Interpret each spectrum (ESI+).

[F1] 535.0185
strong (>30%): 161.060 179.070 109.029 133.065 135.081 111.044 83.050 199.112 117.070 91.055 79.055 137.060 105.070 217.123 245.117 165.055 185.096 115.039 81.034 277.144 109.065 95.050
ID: Small ions: 135.081 C9H11O+, 117.070 C9H9+, 115.039 C5H7O3+, 111.044 C6H7O2+, 109.065 C7H9O+, 109.029 C6H5O2+, 105.070 C8H9+, 95.050 C6H7O+, 91.055 C7H7+, 83.050 C5H7O+, 81.034 C5H5O+, 79.055 C6H7+. Possible markers: 91.055 (benzyl or tropylium). RT 4.1 min.

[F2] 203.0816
strong (>30%): 203.082 [C11H11N2O2+ precursor]
medium (5-30%): 143.035
weak (<5%): 185.071 [C11H9N2O+ loss of H2O] 159.092 [C10H11N2+ loss of CO2] 142.032 111.045 [C6H7O2+ loss of C5H4N2] 164.058 [C8H8N2O2+•] 160.063 [C9H8N2O+•] 115.040 193.061 157.076 133.076 [C8H9N2+ loss of C3H2O2] 132.068 [C8H8N2+•] 107.086 [C8H11+ loss of C3N2O2] 105.070 [C8H9+ loss of C3H2N2O2] 188.058 [C10H8N2O2+•] 157.101 91.055 [C7H7+ loss of C4H4N2O2] 111.081 159.055 [C9H7N2O+ loss of C2H4O] 83.050 [C5H7O+ loss of C6H4N2O] 79.055 [C6H7+ loss of C5H4N2O2]
ID: Likely formula C11H10N2O2 ([M+H]+, ion C11H11N2O2+). RT 4.2 min.

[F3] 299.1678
strong (>30%): 299.168 [C16H27O3S+ precursor] 196.097
medium (5-30%): 164.071 81.071 [C6H9+] 173.133 [C13H17+ loss of C3H10O3S] 93.070 [C7H9+] 95.086 [C7H11+] 123.117 [C9H15+ loss of C7H12O3S] 143.016 [C6H7O2S+ loss of C10H20O] 107.086 [C8H11+ loss of C8H16O3S] 282.134 131.016 [C5H7O2S+ loss of C11H20O] 163.075 [C10H11O2+ loss of C6H16OS] 121.101 [C9H13+ loss of C7H14O3S] 121.065 [C8H9O+ loss of C8H18O2S] 145.101 135.081 [C9H11O+ loss of C7H16O2S] 149.133 [C11H17+ loss of C5H10O3S] 114.092 187.149 [C14H19+ loss of C2H8O3S] 131.086 [C10H11+ loss of C6H16O3S] 105.070 [C8H9+ loss of C8H18O3S]
ID: Best ion formula, uncertain: C16H27O3S+. RT 4.2 min.

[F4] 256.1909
strong (>30%): 256.191 [C14H26NO3+ precursor] 238.180 [C14H24NO2+ loss of H2O]
medium (5-30%): 170.071 220.170 [C14H22NO+ loss of 2 H2O] 100.076 [C5H10NO+ loss of C9H16O2]
weak (<5%): 154.123 [C9H16NO+ loss of C5H10O2] 138.128 [C9H16N+ loss of C5H10O3] 93.070 [C7H9+ loss of C7H17NO3] 95.086 [C7H11+ loss of C7H15NO3] 238.146 107.086 [C8H11+ loss of C6H15NO3] 81.071 [C6H9+ loss of C8H17NO3] 221.118
ID: Likely formula C14H25NO3 ([M+H]+, ion C14H26NO3+). RT 4.2 min.

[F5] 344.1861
strong (>30%): 344.186 [C20H26NO4+ precursor] 148.112 [C10H14N+ loss of C10H12O4]
medium (5-30%): 309.133 327.143 86.097 [C5H12N+] 291.123 159.081 [C11H11O+ loss of C9H15NO3] 158.073 [C11H10O+•] 263.128 [C15H19O4+ loss of C5H7N] 284.993 107.086 [C8H11+] 185.165
weak (<5%): 200.974 124.076 [C7H10NO+] 281.140 184.133 [C10H18NO2+ loss of C10H8O2] 245.117 [C15H17O3+ loss of C5H9NO] 282.116 109.065 [C7H9O+] 249.113 [C14H17O4+ loss of C6H9N] 203.107 [C13H15O2+ loss of C7H11NO2] 175.112 [C12H15O+ loss of C8H11NO3]
ID: Best ion formula, uncertain: C20H26NO4+. RT 4.2 min.

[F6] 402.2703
strong (>30%): 103.076 [C5H11O2+] 304.264 89.060 [C4H9O2+] 133.086 384.194 367.136 147.102 [C7H15O3+]
medium (5-30%): 385.241 352.168 367.182 349.160 370.179 349.133 331.156 385.148 321.134 95.050 [C6H7O+] 177.113 [C8H17O4+] 105.071 [C8H9+] 119.086 [C9H11+] 123.081 [C8H11O+] 121.065 [C8H9O+]
ID: Tentatively COCCOCCOCCOCCOCCOCCOCCOCCO or a related isomer (C17H36O9, [M+NH4]+). RT 4.3 min.
Candidates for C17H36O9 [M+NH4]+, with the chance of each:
- COCCOCCOCCOCCOCCOCCOCCOCCO: 0.36
- not listed: 0.64

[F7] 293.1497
strong (>30%): 293.150 [C15H21N2O4+ precursor]
medium (5-30%): 276.123 275.139 261.124 [C14H17N2O3+ loss of CH4O] 136.076 [C8H10NO+ loss of C7H11NO3] 248.128 [C14H18NO3+ loss of CH3NO] 247.145 [C14H19N2O2+ loss of CH2O2] 138.092 [C8H12NO+ loss of C7H9NO3] 261.160 124.076 [C7H10NO+ loss of C8H11NO3] 206.118 [C12H16NO2+ loss of C3H5NO2] 233.131 230.117 [C14H16NO2+ loss of CH5NO2]
weak (<5%): 162.091 188.108 [C12H14NO+ loss of C3H7NO3] 275.174 159.117 [C12H15+ loss of C3H6N2O4] 202.123 [C13H16NO+ loss of C2H5NO3] 176.107 [C11H14NO+ loss of C4H7NO3] 161.132 [C12H17+ loss of C3H4N2O4] 178.122 [C11H16NO+ loss of C4H5NO3] 187.110
ID: Likely formula C15H20N2O4 ([M+H]+, ion C15H21N2O4+). RT 4.3 min.
Candidates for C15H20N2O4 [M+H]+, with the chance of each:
- Epiderstatin, CC1CC(C)C(O)=NC1=CC(=O)CC1CC(=O)N=C(O)C1: 0.42
- CC1CC(C)C(O)=C(C(=N)CC2CC(=O)NC(=O)C2)C1=O: 0.12
- CC1(C)CC(=O)C(C(=N)CC2CC(=O)NC(=O)C2)=C(O)C1: 0.09
- Bripiodionen, CC(C)C1OC(=C2C(=O)C(CC(N)=O)N=C2O)C=CC1C: 0.08
- not listed: 0.29

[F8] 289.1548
strong (>30%): 289.155 [C16H21N2O3+ precursor] 175.087 [C10H11N2O+ loss of C6H10O2] 257.128
medium (5-30%): 271.166 211.144 98.061 [C5H8NO+ loss of C11H13NO2] 197.129 [C10H17N2O2+ loss of C6H4O] 86.097 [C5H12N+] 146.118 [C7H16NO2+ loss of C9H5NO] 84.045 [C4H6NO+] 214.124 [C14H16NO+ loss of C2H5NO2]
weak (<5%): 116.071 [C5H10NO2+ loss of C11H11NO] 229.135 [C14H17N2O+ loss of C2H4O2] 257.150 160.063
ID: Likely formula C16H20N2O3 ([M+H]+, ion C16H21N2O3+). RT 4.3 min.

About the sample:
Source given for the study: environmental samples
MS platform: Q Exactive
Extract: solid-phase extraction, PPL cartridge
Setting: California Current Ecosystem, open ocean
Material: seawater dissolved organic matter
Project: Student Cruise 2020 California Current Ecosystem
